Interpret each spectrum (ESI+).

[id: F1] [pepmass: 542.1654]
119.0494/0.021,147.0439/1.000 (C9H7O2+),165.0546/0.051 (C9H9O3+),215.0482/0.104,291.0862/0.069 (C15H15O6+),304.2537/0.022
$$$$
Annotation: [M+NH4]+ of C27H24O11; a weak lead is O=C(C=Cc1ccc(O)cc1)OCC1OC(Oc2cccc3cc4c(c(O)c23)C(=O)OC4)C(O)C(O)C1O or something close to it. Estimated probability 0.53.
Candidates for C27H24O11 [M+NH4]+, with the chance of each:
- O=C(C=Cc1ccc(O)cc1)OCC1OC(Oc2cccc3cc4c(c(O)c23)C(=O)OC4)C(O)C(O)C1O (53%)
- O=C(C=Cc1ccc(O)cc1)OCC1OC(Oc2c3c(cc4ccc(=O)oc24)CC=CO3)C(O)C(O)C1O (in silico) (3%)
- none of these (44%)

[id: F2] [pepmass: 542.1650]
126.0967/0.047,147.0440/1.000 (C9H7O2+),215.0484/0.332,257.0298/0.048 (C10H9O8+),512.5787/0.053
$$$$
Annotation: Ion C27H28NO11+, likely [M+NH4]+ of C27H24O11; structure open. A better scan would help confirm this. Estimated probability 0.90.
Candidates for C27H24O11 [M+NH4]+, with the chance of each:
- O=C(C=Cc1ccc(O)cc1)OCC1OC(Oc2cccc3cc4c(c(O)c23)C(=O)OC4)C(O)C(O)C1O (48%)
- O=C(C=Cc1ccc(O)cc1)OCC1OC(Oc2c3c(cc4ccc(=O)oc24)CC=CO3)C(O)C(O)C1O (in silico) (3%)
- none of these (49%)

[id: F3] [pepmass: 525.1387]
119.0492/0.058 (C8H7O+),147.0439/1.000 (C9H7O2+),215.1255/0.116,291.0856/0.027
$$$$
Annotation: Ion formula probably C27H25O11+. Estimated probability 0.59.
Candidates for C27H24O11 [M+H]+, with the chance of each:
- O=C(C=Cc1ccc(O)cc1)OCC1OC(Oc2cccc3cc4c(c(O)c23)C(=O)OC4)C(O)C(O)C1O (41%)
- none of these (59%)

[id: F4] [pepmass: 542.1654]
78.9080/0.028,81.0336/0.033,119.0489/0.049 (C8H7O+),147.0439/1.000 (C9H7O2+),220.0614/0.058,510.0367/0.032
$$$$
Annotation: [M+NH4]+ of C27H24O11; a weak lead is O=C(C=Cc1ccc(O)cc1)OCC1OC(Oc2cccc3cc4c(c(O)c23)C(=O)OC4)C(O)C(O)C1O or something close to it. Estimated probability 0.54.
Candidates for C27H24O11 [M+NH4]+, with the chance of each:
- O=C(C=Cc1ccc(O)cc1)OCC1OC(Oc2cccc3cc4c(c(O)c23)C(=O)OC4)C(O)C(O)C1O (54%)
- O=C(C=Cc1ccc(O)cc1)OCC1OC(Oc2c3c(cc4ccc(=O)oc24)CC=CO3)C(O)C(O)C1O (in silico) (3%)
- none of these (43%)

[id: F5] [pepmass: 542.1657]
94.8647/0.056,147.0439/1.000 (C9H7O2+),165.0551/0.062 (C9H9O3+),172.8257/0.053,215.0361/0.330,304.2537/0.087,354.9034/0.057,360.1685/0.061
$$$$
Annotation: The ion is C27H28NO11+. A better scan would help confirm this. Estimated probability 0.96.

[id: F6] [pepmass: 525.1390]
89.0888/0.025,119.0489/0.030,147.0441/1.000 (C9H7O2+),215.1252/0.185,250.8376/0.022,291.0876/0.022,392.2385/0.025,507.2614/0.034
$$$$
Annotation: Ion formula probably C27H25O11+. Estimated probability 0.59.
Candidates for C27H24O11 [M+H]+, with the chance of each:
- O=C(C=Cc1ccc(O)cc1)OCC1OC(Oc2cccc3cc4c(c(O)c23)C(=O)OC4)C(O)C(O)C1O (41%)
- none of these (59%)

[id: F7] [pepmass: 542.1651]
147.0439/1.000 (C9H7O2+),238.8222/0.082,304.2396/0.104,304.2723/0.127
$$$$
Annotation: Ion C27H28NO11+, likely [M+NH4]+ of C27H24O11; structure open. A better scan would help confirm this. Estimated probability 0.90.
Candidates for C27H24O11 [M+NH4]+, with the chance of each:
- O=C(C=Cc1ccc(O)cc1)OCC1OC(Oc2cccc3cc4c(c(O)c23)C(=O)OC4)C(O)C(O)C1O (48%)
- O=C(C=Cc1ccc(O)cc1)OCC1OC(Oc2c3c(cc4ccc(=O)oc24)CC=CO3)C(O)C(O)C1O (in silico) (3%)
- none of these (49%)

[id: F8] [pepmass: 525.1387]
119.0491/0.024,147.0439/1.000 (C9H7O2+),215.1231/0.094
$$$$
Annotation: Ion formula probably C27H25O11+. Estimated probability 0.59.
Candidates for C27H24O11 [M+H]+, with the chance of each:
- O=C(C=Cc1ccc(O)cc1)OCC1OC(Oc2cccc3cc4c(c(O)c23)C(=O)OC4)C(O)C(O)C1O (41%)
- none of these (59%)

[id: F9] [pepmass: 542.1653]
119.0487/0.027,147.0439/1.000 (C9H7O2+),165.0542/0.031,215.0492/0.034,217.0494/0.037,291.0859/0.038
$$$$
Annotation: [M+NH4]+ of C27H24O11; a weak lead is O=C(C=Cc1ccc(O)cc1)OCC1OC(Oc2cccc3cc4c(c(O)c23)C(=O)OC4)C(O)C(O)C1O or something close to it. Estimated probability 0.55.
Candidates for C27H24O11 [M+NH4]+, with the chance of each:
- O=C(C=Cc1ccc(O)cc1)OCC1OC(Oc2cccc3cc4c(c(O)c23)C(=O)OC4)C(O)C(O)C1O (55%)
- O=C(C=Cc1ccc(O)cc1)OCC1OC(Oc2c3c(cc4ccc(=O)oc24)CC=CO3)C(O)C(O)C1O (in silico) (3%)
- none of these (42%)

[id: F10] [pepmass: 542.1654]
147.0439/1.000 (C9H7O2+),167.2113/0.052,184.8748/0.055,215.0488/0.056,229.0285/0.053,273.8358/0.049,305.1657/0.062
$$$$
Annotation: Ion C27H28NO11+, likely [M+NH4]+ of C27H24O11; structure open. A better scan would help confirm this. Estimated probability 0.90.
Candidates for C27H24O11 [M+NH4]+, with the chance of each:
- O=C(C=Cc1ccc(O)cc1)OCC1OC(Oc2cccc3cc4c(c(O)c23)C(=O)OC4)C(O)C(O)C1O (48%)
- O=C(C=Cc1ccc(O)cc1)OCC1OC(Oc2c3c(cc4ccc(=O)oc24)CC=CO3)C(O)C(O)C1O (in silico) (3%)
- none of these (49%)

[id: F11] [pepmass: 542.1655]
53.9882/0.039,97.9536/0.034,119.0493/0.059 (C8H7O+),147.0441/1.000 (C9H7O2+),393.9453/0.041,491.3927/0.037
$$$$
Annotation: Ion C27H28NO11+, likely [M+NH4]+ of C27H24O11; structure open. A better scan would help confirm this. Estimated probability 0.90.
Candidates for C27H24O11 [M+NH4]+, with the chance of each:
- O=C(C=Cc1ccc(O)cc1)OCC1OC(Oc2cccc3cc4c(c(O)c23)C(=O)OC4)C(O)C(O)C1O (48%)
- O=C(C=Cc1ccc(O)cc1)OCC1OC(Oc2c3c(cc4ccc(=O)oc24)CC=CO3)C(O)C(O)C1O (in silico) (3%)
- none of these (49%)

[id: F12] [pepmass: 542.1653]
147.0441/1.000 (C9H7O2+),152.9649/0.061,192.1121/0.060,286.8308/0.057,304.2447/0.100
$$$$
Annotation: Ion C27H28NO11+, likely [M+NH4]+ of C27H24O11; structure open. A better scan would help confirm this. Estimated probability 0.90.
Candidates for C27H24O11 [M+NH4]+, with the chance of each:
- O=C(C=Cc1ccc(O)cc1)OCC1OC(Oc2cccc3cc4c(c(O)c23)C(=O)OC4)C(O)C(O)C1O (48%)
- O=C(C=Cc1ccc(O)cc1)OCC1OC(Oc2c3c(cc4ccc(=O)oc24)CC=CO3)C(O)C(O)C1O (in silico) (3%)
- none of these (49%)

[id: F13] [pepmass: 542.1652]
63.9963/0.042,119.0488/0.047 (C8H7O+),147.0440/1.000 (C9H7O2+),220.0666/0.052,226.9234/0.039,524.3556/0.042
$$$$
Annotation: [M+NH4]+ of C27H24O11; a weak lead is O=C(C=Cc1ccc(O)cc1)OCC1OC(Oc2cccc3cc4c(c(O)c23)C(=O)OC4)C(O)C(O)C1O or something close to it. Estimated probability 0.53.
Candidates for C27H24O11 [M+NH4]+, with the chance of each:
- O=C(C=Cc1ccc(O)cc1)OCC1OC(Oc2cccc3cc4c(c(O)c23)C(=O)OC4)C(O)C(O)C1O (53%)
- O=C(C=Cc1ccc(O)cc1)OCC1OC(Oc2c3c(cc4ccc(=O)oc24)CC=CO3)C(O)C(O)C1O (in silico) (3%)
- none of these (44%)

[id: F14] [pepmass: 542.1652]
126.0047/0.068,147.0438/1.000 (C9H7O2+),215.0331/0.445 (C12H7O4+),304.2585/0.089
$$$$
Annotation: Ion C27H28NO11+, likely [M+NH4]+ of C27H24O11; structure open. A better scan would help confirm this. Estimated probability 0.90.
Candidates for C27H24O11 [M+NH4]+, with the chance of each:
- O=C(C=Cc1ccc(O)cc1)OCC1OC(Oc2cccc3cc4c(c(O)c23)C(=O)OC4)C(O)C(O)C1O (48%)
- O=C(C=Cc1ccc(O)cc1)OCC1OC(Oc2c3c(cc4ccc(=O)oc24)CC=CO3)C(O)C(O)C1O (in silico) (3%)
- none of these (49%)

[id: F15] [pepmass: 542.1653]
59.0762/0.057,91.0542/0.339 (C7H7+),119.0491/1.000 (C8H7O+),147.0439/0.953 (C9H7O2+),220.0610/0.108 (C11H10NO4+)
$$$$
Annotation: Ion formula probably C27H28NO11+. Estimated probability 0.66.
Candidates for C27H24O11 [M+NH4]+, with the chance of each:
- O=C(C=Cc1ccc(O)cc1)OCC1OC(Oc2cccc3cc4c(c(O)c23)C(=O)OC4)C(O)C(O)C1O (31%)
- none of these (69%)

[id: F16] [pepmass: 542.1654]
147.0439/1.000 (C9H7O2+),165.0548/0.030,215.0342/0.092 (C12H7O4+),290.0691/0.024,291.0844/0.046,304.2376/0.028,513.1319/0.021
$$$$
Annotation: [M+NH4]+ of C27H24O11; a weak lead is O=C(C=Cc1ccc(O)cc1)OCC1OC(Oc2cccc3cc4c(c(O)c23)C(=O)OC4)C(O)C(O)C1O or something close to it. Estimated probability 0.53.
Candidates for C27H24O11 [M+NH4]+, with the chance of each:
- O=C(C=Cc1ccc(O)cc1)OCC1OC(Oc2cccc3cc4c(c(O)c23)C(=O)OC4)C(O)C(O)C1O (53%)
- O=C(C=Cc1ccc(O)cc1)OCC1OC(Oc2c3c(cc4ccc(=O)oc24)CC=CO3)C(O)C(O)C1O (in silico) (3%)
- none of these (44%)

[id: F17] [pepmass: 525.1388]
81.0332/0.041 (C5H5O+),119.0490/0.172 (C8H7O+),147.0439/1.000 (C9H7O2+)
$$$$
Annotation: Ion formula probably C27H25O11+. Estimated probability 0.59.
Candidates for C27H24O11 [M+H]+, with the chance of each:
- O=C(C=Cc1ccc(O)cc1)OCC1OC(Oc2cccc3cc4c(c(O)c23)C(=O)OC4)C(O)C(O)C1O (41%)
- none of these (59%)

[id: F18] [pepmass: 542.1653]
91.0540/0.325 (C7H7+),111.1416/0.055,119.0494/0.709 (C8H7O+),147.0439/1.000 (C9H7O2+),442.3346/0.064
$$$$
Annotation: Ion formula probably C27H28NO11+. Estimated probability 0.66.
Candidates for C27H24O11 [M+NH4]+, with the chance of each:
- O=C(C=Cc1ccc(O)cc1)OCC1OC(Oc2cccc3cc4c(c(O)c23)C(=O)OC4)C(O)C(O)C1O (31%)
- none of these (69%)

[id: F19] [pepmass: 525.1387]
81.0339/0.042 (C5H5O+),91.0542/0.021,119.0492/0.171 (C8H7O+),147.0440/1.000 (C9H7O2+)
$$$$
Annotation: Ion formula probably C27H25O11+. Estimated probability 0.59.
Candidates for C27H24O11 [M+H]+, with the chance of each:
- O=C(C=Cc1ccc(O)cc1)OCC1OC(Oc2cccc3cc4c(c(O)c23)C(=O)OC4)C(O)C(O)C1O (41%)
- none of these (59%)

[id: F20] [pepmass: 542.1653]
52.9133/0.139,57.0159/0.145,119.0489/0.826 (C8H7O+),147.0441/1.000 (C9H7O2+),220.0624/0.240
$$$$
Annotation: Ion C27H28NO11+, likely [M+NH4]+ of C27H24O11; structure open. A better scan would help confirm this. Estimated probability 0.90.
Candidates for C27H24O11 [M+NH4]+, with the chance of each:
- O=C(C=Cc1ccc(O)cc1)OCC1OC(Oc2cccc3cc4c(c(O)c23)C(=O)OC4)C(O)C(O)C1O (48%)
- O=C(C=Cc1ccc(O)cc1)OCC1OC(Oc2c3c(cc4ccc(=O)oc24)CC=CO3)C(O)C(O)C1O (in silico) (3%)
- none of these (49%)

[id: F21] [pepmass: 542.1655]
119.0488/0.135 (C8H7O+),147.0439/1.000 (C9H7O2+),199.0386/0.020,215.1371/0.069,215.1623/0.045,304.2429/0.026
$$$$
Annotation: Ion formula probably C27H28NO11+. Estimated probability 0.66.
Candidates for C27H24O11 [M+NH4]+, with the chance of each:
- O=C(C=Cc1ccc(O)cc1)OCC1OC(Oc2cccc3cc4c(c(O)c23)C(=O)OC4)C(O)C(O)C1O (31%)
- none of these (69%)

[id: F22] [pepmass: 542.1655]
147.0439/1.000 (C9H7O2+),215.0187/0.061 (C8H7O7+),215.0453/0.250,291.0851/0.056,325.9988/0.039
$$$$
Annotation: [M+NH4]+ of C27H24O11; a weak lead is O=C(C=Cc1ccc(O)cc1)OCC1OC(Oc2cccc3cc4c(c(O)c23)C(=O)OC4)C(O)C(O)C1O or something close to it. Estimated probability 0.52.
Candidates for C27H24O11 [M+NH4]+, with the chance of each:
- O=C(C=Cc1ccc(O)cc1)OCC1OC(Oc2cccc3cc4c(c(O)c23)C(=O)OC4)C(O)C(O)C1O (52%)
- O=C(C=Cc1ccc(O)cc1)OCC1OC(Oc2c3c(cc4ccc(=O)oc24)CC=CO3)C(O)C(O)C1O (in silico) (3%)
- none of these (45%)
